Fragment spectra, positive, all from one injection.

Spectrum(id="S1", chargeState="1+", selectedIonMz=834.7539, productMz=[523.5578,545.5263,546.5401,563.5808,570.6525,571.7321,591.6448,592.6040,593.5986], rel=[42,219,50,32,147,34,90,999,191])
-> Tentative composition C52H100NO6+. (p = 0.77). It comes off at 27.9 min.
Annotated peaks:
- 592.6040 C39H78NO2+
- 591.6448 C41H83O+

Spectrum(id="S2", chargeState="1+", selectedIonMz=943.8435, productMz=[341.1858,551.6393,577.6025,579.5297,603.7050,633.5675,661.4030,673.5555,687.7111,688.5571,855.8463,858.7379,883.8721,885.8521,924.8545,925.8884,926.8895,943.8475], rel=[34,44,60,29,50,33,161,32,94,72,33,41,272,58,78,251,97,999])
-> Tentative composition C59H111N2O6+. This ion alone may not settle the call. It comes off at 28.3 min.

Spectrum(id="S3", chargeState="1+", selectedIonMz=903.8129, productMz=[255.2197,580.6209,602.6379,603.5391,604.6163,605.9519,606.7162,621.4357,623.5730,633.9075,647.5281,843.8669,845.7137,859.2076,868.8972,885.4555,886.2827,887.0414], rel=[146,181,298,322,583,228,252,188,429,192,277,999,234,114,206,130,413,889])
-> Tentative composition C56H107N2O6+. This ion alone may not settle the call. It comes off at 28.0 min.

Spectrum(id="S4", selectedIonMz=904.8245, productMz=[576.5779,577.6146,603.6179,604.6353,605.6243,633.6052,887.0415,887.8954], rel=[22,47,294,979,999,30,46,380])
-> Composition C57H108NO6+; not identified further. What was isolated is the M+2 isotope of that ion. It comes off at 28.2 min.

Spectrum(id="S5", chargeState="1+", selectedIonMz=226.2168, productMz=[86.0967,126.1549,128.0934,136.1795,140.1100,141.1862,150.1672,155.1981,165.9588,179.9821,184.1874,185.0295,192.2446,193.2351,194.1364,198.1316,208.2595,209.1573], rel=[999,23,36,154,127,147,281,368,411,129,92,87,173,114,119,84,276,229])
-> Tentative composition C14H28NO+. Much of the strong signal is not assigned to this ion. It comes off at 28.1 min.

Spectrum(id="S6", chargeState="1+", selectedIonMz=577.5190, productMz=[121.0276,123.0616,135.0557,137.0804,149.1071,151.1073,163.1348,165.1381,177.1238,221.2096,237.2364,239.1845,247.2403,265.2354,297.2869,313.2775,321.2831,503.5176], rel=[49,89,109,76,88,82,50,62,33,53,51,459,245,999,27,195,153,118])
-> Tentative composition C37H69O4+. This scan alone may not settle the call. Much of the strong signal is not assigned to this ion. It comes off at 28.3 min.

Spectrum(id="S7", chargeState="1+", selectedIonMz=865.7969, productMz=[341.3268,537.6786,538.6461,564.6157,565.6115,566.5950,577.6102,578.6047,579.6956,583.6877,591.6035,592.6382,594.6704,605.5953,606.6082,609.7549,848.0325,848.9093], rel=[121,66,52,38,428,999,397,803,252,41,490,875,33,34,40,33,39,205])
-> Tentative composition C53H105N2O6+. This scan alone may not settle the call. It comes off at 28.3 min.

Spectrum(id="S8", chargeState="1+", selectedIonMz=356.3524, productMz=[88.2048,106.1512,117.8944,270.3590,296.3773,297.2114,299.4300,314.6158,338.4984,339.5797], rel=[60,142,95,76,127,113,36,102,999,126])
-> Tentative composition C22H46NO2+. This scan alone may not settle the call. Much of the strong signal is not assigned to this ion. It comes off at 28.3 min.

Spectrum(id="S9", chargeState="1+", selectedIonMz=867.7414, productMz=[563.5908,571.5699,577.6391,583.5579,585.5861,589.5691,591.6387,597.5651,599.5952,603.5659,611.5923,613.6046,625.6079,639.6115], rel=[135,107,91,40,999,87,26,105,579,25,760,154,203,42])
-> Composition C54H100NaO6+; not identified further. This scan alone may not settle the call. It comes off at 28.0 min.

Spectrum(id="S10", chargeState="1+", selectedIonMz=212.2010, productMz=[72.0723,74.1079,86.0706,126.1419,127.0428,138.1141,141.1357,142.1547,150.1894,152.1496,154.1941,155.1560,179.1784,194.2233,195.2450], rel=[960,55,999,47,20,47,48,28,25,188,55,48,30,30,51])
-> Tentative composition C13H26NO+. This scan alone may not settle the call. Much of the strong signal is not assigned to this ion. It comes off at 28.0 min.

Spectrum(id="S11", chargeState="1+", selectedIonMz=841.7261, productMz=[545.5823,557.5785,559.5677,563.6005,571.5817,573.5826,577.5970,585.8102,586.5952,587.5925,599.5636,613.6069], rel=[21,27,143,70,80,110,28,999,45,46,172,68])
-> Composition C52H98NaO6+; not identified further. This scan alone may not settle the call. Much of the strong signal is not assigned to this ion. It comes off at 28.0 min.

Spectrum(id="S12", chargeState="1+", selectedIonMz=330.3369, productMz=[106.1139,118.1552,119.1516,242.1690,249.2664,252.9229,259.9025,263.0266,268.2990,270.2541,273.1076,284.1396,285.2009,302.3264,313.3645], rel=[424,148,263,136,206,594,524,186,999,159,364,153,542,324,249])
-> Composition C20H44NO2+; not identified further. Much of the strong signal is not assigned to this ion. It comes off at 28.0 min.

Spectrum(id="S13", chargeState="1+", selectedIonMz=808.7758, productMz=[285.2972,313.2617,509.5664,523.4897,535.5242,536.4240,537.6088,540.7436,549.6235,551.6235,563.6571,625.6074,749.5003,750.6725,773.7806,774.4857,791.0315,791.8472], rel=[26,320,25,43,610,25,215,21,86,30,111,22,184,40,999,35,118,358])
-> Tentative composition C51H102NO5+. This scan alone may not settle the call. Much of the strong signal is not assigned to this ion. It comes off at 28.2 min.

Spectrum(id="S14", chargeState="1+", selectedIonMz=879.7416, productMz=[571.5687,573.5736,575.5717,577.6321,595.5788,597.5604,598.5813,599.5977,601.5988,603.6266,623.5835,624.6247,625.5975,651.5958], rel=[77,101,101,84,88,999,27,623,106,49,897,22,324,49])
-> Ion C55H100NaO6+, likely [M+Na]+ of C55H100O6; structure open. Class: Glycerolipids. This scan alone may not settle the call. (p = 0.82). It comes off at 27.9 min.
Annotated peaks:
- 599.5977 C38H79O4+
- 595.5788 C40H76NaO+
- 571.5687 C36H75O4+

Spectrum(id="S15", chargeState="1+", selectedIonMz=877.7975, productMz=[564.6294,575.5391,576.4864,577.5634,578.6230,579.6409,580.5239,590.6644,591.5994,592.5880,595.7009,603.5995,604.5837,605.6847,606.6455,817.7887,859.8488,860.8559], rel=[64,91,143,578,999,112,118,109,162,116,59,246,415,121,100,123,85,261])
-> Tentative composition C54H105N2O6+. This scan alone may not settle the call. It comes off at 28.1 min.

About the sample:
Sample origin: Homo sapiens
Acquired on: LTQ Orbitrap Velos
Time: 48 h
Material: cells
Strain: HEK293T
Treatment: viral protein NSP8 plasmid
Study: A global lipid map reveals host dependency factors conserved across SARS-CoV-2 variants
